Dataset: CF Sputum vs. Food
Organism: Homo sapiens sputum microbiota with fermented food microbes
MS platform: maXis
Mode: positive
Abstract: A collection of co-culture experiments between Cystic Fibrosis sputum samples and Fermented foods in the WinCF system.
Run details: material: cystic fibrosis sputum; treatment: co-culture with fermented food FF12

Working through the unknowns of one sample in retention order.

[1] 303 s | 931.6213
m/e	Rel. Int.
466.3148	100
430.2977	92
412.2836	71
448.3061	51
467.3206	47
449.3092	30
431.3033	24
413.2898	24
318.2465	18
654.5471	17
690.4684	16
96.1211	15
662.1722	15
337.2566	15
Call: The ion is C52H87N2O12+. A better scan would help confirm this.
Annotated peaks: 654.5471 C42H72NO4+; 449.3092 C33H39N+•; 448.3061 C26H42NO5+; 430.2977 C26H40NO4+; 412.2836 C26H38NO3+

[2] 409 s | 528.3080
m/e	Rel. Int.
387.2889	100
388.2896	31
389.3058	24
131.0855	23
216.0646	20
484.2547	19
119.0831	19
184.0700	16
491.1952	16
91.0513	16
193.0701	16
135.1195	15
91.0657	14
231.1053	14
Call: Tentative composition C27H47NO7P+.

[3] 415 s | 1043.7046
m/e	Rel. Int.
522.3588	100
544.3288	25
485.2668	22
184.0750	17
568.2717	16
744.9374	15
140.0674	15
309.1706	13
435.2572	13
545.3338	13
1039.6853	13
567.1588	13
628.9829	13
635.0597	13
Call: Tentative composition C52H105N2O14P2+. Another ion of the same compound would help confirm this. Much of the strong signal is not assigned to this ion.
